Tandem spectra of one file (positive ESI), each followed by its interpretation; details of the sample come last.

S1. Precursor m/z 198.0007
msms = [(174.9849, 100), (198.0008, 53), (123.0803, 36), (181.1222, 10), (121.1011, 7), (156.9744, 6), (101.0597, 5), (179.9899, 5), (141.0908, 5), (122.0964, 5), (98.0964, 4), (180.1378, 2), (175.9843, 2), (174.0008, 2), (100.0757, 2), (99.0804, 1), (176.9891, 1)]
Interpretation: Reads as metal adduct ion. Confidence 0.51. Eluted at 529 s.

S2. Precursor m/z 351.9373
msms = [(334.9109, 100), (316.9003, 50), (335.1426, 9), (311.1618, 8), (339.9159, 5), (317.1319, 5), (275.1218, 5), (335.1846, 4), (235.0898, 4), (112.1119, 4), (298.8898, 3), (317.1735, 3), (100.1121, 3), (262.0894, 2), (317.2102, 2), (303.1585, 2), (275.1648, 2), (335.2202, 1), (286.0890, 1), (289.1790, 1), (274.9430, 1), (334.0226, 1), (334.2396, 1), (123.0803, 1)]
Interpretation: Reads as inorganic or metal-containing ion. Confidence 0.80. Eluted at 529 s.

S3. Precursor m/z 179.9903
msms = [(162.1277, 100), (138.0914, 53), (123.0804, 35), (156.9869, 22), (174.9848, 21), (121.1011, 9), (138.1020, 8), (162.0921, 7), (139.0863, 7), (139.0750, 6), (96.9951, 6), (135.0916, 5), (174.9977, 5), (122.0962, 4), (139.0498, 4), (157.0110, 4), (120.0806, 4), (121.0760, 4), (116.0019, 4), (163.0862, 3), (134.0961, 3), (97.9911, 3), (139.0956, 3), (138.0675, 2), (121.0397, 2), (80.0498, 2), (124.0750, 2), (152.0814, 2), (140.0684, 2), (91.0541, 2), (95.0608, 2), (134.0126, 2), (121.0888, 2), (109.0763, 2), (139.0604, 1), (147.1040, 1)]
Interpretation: Formula: undetermined. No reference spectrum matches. Eluted at 538 s.

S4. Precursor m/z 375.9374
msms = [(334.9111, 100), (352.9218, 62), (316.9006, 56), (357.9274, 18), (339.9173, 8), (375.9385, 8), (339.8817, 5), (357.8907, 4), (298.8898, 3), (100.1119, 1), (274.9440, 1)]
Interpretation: Reads as inorganic or metal-containing ion. Confidence 0.80. Eluted at 540 s.

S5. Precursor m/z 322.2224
msms = [(187.0965, 100), (111.0441, 29, "C6H7O2+"), (155.0703, 26, "C8H11O3+"), (161.0809, 23, "C7H13O4+"), (115.0754, 20, "C6H11O2+"), (145.1223, 19, "C8H17O2+"), (143.0703, 18, "C7H11O3+"), (89.0598, 15, "C4H9O2+"), (129.0546, 15, "C6H9O3+"), (163.1329, 12, "C8H19O3+"), (217.1071, 6), (305.1993, 4), (255.1592, 4), (83.0493, 4), (273.1695, 3), (97.0648, 3), (107.0702, 2), (157.0860, 2), (99.0804, 2), (101.0962, 2), (173.0810, 1), (103.0390, 1)]
Interpretation: Composition C15H32NO6+; not identified further. Confidence 1.00. Eluted at 540 s.

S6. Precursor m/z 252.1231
msms = [(252.1221, 100, "precursor"), (224.0918, 80, "C11H14NO4+"), (196.0604, 77, "C9H10NO4+"), (234.9515, 32), (233.9677, 29), (104.1070, 7, "C5H14NO+"), (234.1847, 5), (136.0617, 5), (152.0069, 5), (234.1488, 4), (211.1077, 3), (178.0493, 3), (216.1380, 2), (150.1016, 1), (188.1427, 1), (211.0420, 1), (233.9915, 1), (206.0809, 1), (235.9510, 1), (132.1015, 1), (215.9568, 1), (97.0649, 1), (152.0436, 1), (161.0960, 1), (152.1062, 1), (133.1007, 1), (164.1060, 1), (192.1374, 1)]
Interpretation: C13H18NO4+; most likely C13H17NO4 as [M+H]+. No structure assigned. A better scan would help confirm this. Confidence 0.87. Eluted at 541 s.
Candidates for C13H17NO4 [M+H]+, with the chance of each: 37% CCOC(=O)c1cc(C(=O)OCC)c(C)nc1C | 63% something else

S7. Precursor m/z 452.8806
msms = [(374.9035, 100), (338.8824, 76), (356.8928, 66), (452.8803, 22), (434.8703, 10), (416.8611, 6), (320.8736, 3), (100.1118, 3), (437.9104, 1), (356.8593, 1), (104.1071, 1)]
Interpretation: Reads as inorganic or metal-containing ion. Confidence 0.80. Eluted at 543 s.

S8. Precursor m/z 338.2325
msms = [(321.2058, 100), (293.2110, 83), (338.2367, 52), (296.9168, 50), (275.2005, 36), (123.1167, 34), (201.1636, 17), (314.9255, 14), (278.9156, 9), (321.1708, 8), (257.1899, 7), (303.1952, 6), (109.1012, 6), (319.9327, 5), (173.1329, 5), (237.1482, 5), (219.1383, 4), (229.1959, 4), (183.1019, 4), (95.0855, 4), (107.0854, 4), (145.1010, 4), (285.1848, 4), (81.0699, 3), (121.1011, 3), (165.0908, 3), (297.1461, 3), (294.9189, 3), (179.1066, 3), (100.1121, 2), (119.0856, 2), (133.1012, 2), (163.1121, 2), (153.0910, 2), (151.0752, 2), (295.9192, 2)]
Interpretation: Mass differences fit NH3 to 321.2058, CH3NO to 293.2110. Small ions: 123.1167 C9H15+, 109.1012 C8H13+. Formula: undetermined. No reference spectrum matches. Eluted at 543 s.

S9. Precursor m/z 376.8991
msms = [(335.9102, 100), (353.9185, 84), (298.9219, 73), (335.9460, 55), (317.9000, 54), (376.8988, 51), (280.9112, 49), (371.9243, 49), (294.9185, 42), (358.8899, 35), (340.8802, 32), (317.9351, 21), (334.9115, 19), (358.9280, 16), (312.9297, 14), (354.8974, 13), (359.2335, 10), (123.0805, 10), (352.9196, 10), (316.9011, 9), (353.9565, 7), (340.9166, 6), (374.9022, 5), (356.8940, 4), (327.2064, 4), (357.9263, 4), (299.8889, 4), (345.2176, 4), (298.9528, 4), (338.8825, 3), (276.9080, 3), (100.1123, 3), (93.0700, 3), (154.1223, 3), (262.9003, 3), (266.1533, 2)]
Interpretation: Reads as inorganic or metal-containing ion. Confidence 0.80. Eluted at 547 s.

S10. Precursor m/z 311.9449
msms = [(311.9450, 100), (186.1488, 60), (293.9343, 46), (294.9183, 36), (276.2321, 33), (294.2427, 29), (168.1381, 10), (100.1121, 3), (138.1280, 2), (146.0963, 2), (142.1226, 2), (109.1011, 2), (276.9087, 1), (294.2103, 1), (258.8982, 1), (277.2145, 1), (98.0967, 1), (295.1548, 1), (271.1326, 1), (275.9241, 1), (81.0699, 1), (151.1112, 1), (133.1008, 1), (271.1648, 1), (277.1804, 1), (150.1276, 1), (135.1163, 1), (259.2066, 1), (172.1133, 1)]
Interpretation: Mass differences fit NH3 to 294.9183, H2O to 293.9343. Small ions: 100.1121 C6H14N+. Formula: undetermined. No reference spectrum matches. Eluted at 551 s.

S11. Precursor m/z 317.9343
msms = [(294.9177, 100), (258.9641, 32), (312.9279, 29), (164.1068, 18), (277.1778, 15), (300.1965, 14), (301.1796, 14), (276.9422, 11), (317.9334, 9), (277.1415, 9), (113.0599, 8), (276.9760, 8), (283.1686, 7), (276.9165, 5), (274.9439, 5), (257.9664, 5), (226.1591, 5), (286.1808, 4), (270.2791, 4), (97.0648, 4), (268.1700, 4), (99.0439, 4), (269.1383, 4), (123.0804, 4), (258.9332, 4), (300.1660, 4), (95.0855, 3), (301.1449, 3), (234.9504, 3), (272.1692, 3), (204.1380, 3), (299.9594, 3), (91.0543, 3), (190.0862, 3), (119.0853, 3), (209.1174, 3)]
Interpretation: Small ions: 113.0599 C6H9O2+. Formula: undetermined. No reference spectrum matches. Eluted at 553 s.

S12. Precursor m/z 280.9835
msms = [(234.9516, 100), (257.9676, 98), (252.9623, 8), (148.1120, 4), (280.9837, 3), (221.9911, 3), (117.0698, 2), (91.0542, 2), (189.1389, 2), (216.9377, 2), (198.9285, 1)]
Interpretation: Reads as inorganic or metal-containing ion. Confidence 0.80. Eluted at 553 s.

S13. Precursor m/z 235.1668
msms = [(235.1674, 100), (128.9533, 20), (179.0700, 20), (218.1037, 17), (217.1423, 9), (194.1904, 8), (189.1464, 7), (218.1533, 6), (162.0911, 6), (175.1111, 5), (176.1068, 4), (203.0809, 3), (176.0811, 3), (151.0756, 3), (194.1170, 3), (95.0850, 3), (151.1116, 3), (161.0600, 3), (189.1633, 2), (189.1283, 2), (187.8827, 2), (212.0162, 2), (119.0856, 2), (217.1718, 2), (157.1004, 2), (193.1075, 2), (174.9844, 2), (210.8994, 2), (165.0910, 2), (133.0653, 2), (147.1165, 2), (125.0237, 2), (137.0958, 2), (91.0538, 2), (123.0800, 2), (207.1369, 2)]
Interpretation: Composition C13H24NaO2+; not identified further. Another ion of the same compound would help confirm this. Eluted at 554 s.

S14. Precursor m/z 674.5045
msms = [(117.0910, 100, "C6H13O2+"), (175.1329, 42, "C9H19O3+"), (233.1749, 13, "C12H25O4+"), (115.0754, 10, "C6H11O2+"), (101.0961, 4, "C6H13O+"), (99.0805, 4, "C6H11O+"), (291.2153, 3), (97.0646, 2), (158.1175, 2), (159.1380, 2), (135.1013, 1), (221.8758, 1), (87.0443, 1), (266.7714, 1)]
Interpretation: [M+NH4]+ of C33H68O12, probably PPG (11), CC(O)COC(C)COC(C)COC(C)COC(C)COC(C)COC(C)COC(C)COC(C)COC(C)COC(C)CO. Class: Organooxygen compounds. Confidence 0.71. Eluted at 555 s.
Candidates for C33H68O12 [M+NH4]+, with the chance of each: 71% PPG (11), CC(O)COC(C)COC(C)COC(C)COC(C)COC(C)COC(C)COC(C)COC(C)COC(C)COC(C)CO | 29% something else

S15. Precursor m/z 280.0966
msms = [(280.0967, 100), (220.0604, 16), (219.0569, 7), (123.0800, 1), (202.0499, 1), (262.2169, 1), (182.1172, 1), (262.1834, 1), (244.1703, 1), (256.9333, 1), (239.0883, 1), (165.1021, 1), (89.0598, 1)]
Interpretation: Composition C18H16OP+; not identified further. The selected precursor is its M+1 isotope peak. Eluted at 555 s.

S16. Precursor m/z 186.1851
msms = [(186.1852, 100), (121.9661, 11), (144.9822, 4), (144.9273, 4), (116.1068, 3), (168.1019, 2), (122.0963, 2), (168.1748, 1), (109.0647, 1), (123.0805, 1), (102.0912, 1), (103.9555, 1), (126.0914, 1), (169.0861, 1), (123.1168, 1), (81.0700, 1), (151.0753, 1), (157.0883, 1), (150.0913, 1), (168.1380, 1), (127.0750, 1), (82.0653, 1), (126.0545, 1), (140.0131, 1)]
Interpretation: Composition C11H24NO+; not identified further. A better scan would help confirm this. Eluted at 556 s.

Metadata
Source given for the study: environmental samples
MS platform: Q Exactive
Sample: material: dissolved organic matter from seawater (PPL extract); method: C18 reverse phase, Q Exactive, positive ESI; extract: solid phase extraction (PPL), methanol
Dataset: Lab ETNP 2017 and 2018
Tags: DOM, marine metabolomes
